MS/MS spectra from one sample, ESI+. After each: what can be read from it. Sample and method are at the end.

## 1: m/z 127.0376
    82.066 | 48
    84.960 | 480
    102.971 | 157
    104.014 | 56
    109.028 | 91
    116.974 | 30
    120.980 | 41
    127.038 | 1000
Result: Reads as inorganic or metal-containing ion. RT 0.7 min.

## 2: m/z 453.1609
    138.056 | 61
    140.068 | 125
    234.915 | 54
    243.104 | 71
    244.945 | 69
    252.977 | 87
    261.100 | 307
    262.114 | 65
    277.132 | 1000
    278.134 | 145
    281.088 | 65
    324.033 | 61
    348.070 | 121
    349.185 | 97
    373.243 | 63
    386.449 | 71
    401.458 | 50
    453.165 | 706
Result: C19H25N4O9+; most likely C19H24N4O9 as [M+H]+. No structure assigned. A better scan would help confirm this. RT 0.8 min.
Peak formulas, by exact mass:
- 453.165 = C19H25N4O9+ (precursor)
- 348.070 = C16H14NO8+
- 261.100 = C12H13N4O3+
- 138.056 = C7H8NO2+

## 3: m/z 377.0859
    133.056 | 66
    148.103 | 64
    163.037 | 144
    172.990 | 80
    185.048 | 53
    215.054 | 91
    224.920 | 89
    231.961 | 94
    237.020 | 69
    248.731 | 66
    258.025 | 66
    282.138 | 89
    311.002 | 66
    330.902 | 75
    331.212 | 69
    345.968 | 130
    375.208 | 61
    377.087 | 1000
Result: Best ion formula, uncertain: C16H18NaO9+. A better scan would help confirm this. RT 0.9 min.

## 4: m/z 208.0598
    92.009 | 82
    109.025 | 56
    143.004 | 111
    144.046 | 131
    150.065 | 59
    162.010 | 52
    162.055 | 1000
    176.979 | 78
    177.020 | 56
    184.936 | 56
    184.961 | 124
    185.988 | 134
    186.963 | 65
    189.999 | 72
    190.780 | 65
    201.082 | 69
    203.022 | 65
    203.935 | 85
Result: Best ion formula, uncertain: C10H10NO4+. RT 1.6 min.
Peak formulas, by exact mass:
- 177.020 = C9H5O4+
- 162.055 = C9H8NO2+
- 144.046 = C9H6NO+

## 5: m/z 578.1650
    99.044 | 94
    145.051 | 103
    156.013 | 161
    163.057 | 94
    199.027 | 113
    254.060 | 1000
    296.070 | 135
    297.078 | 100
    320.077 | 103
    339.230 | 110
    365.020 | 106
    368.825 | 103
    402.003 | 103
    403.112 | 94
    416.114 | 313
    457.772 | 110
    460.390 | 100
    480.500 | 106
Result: Best ion formula, uncertain: C22H32N3O13S+. Likely class: Benzene and substituted derivatives. RT 1.9 min.
Peak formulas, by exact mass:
- 402.003 = C12H8N3O13+
- 365.020 = C12H13O11S+
- 254.060 = C10H12N3O3S+
- 199.027 = C5H11O6S+
- 163.057 = C10H11S+
- 156.013 = C6H6NO2S+
- 99.044 = C5H7O2+
Candidates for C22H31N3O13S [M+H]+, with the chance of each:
- Cc1cc(NS(=O)(=O)c2ccc(NC3OC(CO)C(O)C(OC4OC(CO)C(O)C(O)C4O)C3O)cc2)no1 (in silico), p=0.11
- Cc1cc(NS(=O)(=O)c2ccc(NC3OC(COC4OC(CO)C(O)C(O)C4O)C(O)C(O)C3O)cc2)no1 (in silico), p=0.03
- something else, p=0.86

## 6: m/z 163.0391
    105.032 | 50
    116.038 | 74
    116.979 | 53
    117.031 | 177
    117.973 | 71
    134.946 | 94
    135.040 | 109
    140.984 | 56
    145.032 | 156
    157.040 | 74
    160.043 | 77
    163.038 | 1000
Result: C9H7O3+; most likely C9H6O3 as [M+H]+. No structure assigned. RT 1.9 min.

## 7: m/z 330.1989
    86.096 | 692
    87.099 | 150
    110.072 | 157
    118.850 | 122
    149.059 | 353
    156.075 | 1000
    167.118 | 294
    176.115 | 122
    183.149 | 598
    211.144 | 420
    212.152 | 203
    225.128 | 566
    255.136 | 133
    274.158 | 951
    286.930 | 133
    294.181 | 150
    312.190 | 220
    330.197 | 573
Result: Precursor loses H2O to 312.190. By mass alone: 86.096 C5H12N+. Possible markers: 86.096 (leucine or isoleucine immonium). RT 2.0 min.

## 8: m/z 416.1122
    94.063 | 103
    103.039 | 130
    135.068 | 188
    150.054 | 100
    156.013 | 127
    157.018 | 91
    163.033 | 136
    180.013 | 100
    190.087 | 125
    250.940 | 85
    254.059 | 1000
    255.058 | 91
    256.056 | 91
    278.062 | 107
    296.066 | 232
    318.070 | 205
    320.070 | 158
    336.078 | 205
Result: [M+H]+ of C16H21N3O8S, probably Cc1cc(NS(=O)(=O)c2ccc(NC3OC(CO)C(O)C(O)C3O)cc2)no1. Likely class: Benzene and substituted derivatives. RT 2.0 min.
Peak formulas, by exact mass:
- 320.070 = C14H14N3O4S+
- 318.070 = C14H12N3O6+
- 296.066 = C15H10N3O4+
- 255.058 = C14H11N2OS+
- 254.059 = C10H12N3O3S+ (piece *Nc1ccc(S(=O)(=O)Nc2cc(C)on2)cc1)
- 190.087 = C11H12NO2+
- 180.013 = C4H6NO7+
- 163.033 = C8H7N2S+
- 157.018 = C3H9O5S+
- 156.013 = C6H6NO2S+
- 103.039 = C4H7O3+
Candidates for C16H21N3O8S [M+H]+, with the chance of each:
- Cc1cc(NS(=O)(=O)c2ccc(NC3OC(CO)C(O)C(O)C3O)cc2)no1, p=0.73
- something else, p=0.27

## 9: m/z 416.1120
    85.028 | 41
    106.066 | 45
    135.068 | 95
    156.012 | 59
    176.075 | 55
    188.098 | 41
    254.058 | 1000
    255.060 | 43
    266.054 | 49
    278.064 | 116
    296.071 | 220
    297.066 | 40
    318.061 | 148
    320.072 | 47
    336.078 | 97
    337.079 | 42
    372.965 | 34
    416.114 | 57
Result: [M+H]+ of C16H21N3O8S; best candidate, uncertain: Cc1cc(NS(=O)(=O)c2ccc(NC3OC(CO)C(O)C(O)C3O)cc2)no1. Likely class: Benzene and substituted derivatives. RT 2.0 min.
Peak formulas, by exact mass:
- 416.114 = C16H22N3O8S+ (precursor)
- 320.072 = C14H14N3O4S+
- 318.061 = C15H12NO7+
- 297.066 = C10H17O8S+
- 296.071 = C12H14N3O4S+
- 176.075 = C7H14NO2S+
- 156.012 = C6H6NO2S+
- 106.066 = C7H8N+
- 85.028 = C4H5O2+
Candidates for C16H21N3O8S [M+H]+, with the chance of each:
- Cc1cc(NS(=O)(=O)c2ccc(NC3OC(CO)C(O)C(O)C3O)cc2)no1, p=0.67
- something else, p=0.33

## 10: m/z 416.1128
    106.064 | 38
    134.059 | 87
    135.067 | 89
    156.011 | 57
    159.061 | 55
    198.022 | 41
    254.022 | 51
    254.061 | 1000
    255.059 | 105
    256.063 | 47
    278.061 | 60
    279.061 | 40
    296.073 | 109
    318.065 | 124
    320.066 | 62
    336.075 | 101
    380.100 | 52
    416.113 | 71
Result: [M+H]+ of C16H21N3O8S; best candidate, uncertain: Cc1cc(NS(=O)(=O)c2ccc(NC3OC(CO)C(O)C(O)C3O)cc2)no1. Likely class: Benzene and substituted derivatives. RT 2.1 min.
Peak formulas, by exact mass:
- 416.113 = C16H22N3O8S+ (precursor)
- 336.075 = C12H18NO8S+
- 318.065 = C12H16NO7S+
- 255.059 = C14H11N2OS+
- 254.061 = C10H12N3O3S+
- 198.022 = C8H8NO3S+
- 156.011 = C6H6NO2S+
- 135.067 = C5H11O4+
- 134.059 = C8H8NO+
Candidates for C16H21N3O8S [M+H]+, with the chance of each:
- Cc1cc(NS(=O)(=O)c2ccc(NC3OC(CO)C(O)C(O)C3O)cc2)no1, p=0.67
- something else, p=0.33

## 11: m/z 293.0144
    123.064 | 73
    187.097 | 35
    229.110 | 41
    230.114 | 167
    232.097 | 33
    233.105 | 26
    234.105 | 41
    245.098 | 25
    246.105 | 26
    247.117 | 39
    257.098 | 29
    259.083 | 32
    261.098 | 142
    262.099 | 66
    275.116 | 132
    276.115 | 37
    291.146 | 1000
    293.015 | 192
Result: Best ion formula, uncertain: C9H10N4NaO2S2+. A better scan would help confirm this. Much of the strong signal is not assigned to this ion. RT 2.2 min.

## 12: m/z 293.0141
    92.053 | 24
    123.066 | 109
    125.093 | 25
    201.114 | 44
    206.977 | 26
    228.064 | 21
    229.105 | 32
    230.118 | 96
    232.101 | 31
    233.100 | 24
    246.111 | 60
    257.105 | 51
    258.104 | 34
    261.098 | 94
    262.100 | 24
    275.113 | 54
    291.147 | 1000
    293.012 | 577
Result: Best ion formula, uncertain: C9H10N4NaO2S2+. A better scan would help confirm this. Much of the strong signal is not assigned to this ion. RT 2.3 min.

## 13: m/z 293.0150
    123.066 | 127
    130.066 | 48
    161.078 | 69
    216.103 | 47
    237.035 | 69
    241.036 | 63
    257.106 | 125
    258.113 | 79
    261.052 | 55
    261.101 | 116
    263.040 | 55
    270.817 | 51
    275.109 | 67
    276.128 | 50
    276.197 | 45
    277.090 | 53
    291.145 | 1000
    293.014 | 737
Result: Best ion formula, uncertain: C9H10N4NaO2S2+. A better scan would help confirm this. Much of the strong signal is not assigned to this ion. RT 2.3 min.

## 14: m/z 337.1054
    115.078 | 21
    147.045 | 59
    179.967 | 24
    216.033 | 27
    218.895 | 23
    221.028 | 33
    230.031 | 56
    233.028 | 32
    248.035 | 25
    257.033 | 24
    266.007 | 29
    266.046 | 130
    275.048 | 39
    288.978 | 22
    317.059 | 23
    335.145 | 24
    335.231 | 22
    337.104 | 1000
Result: Composition C18H18NaO5+; not identified further. Another ion of the same compound would help confirm this. RT 2.4 min.

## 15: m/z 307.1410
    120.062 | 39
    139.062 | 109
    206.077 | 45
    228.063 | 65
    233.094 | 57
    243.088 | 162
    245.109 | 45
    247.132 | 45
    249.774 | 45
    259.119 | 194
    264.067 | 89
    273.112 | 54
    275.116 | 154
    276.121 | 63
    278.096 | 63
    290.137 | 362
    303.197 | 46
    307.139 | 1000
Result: Formula candidates: C14H19N4O4+ 0.22. Precursor loses CH4O to 275.116. RT 2.4 min.

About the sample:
Sample origin: Homo sapiens
Mass spectrometer: impact
Material: feces
Extract: ethanol-water (9:1)
Time: day 6
Clinical group: healthy
Method: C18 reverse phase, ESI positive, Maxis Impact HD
Study: Malawi Legume Study
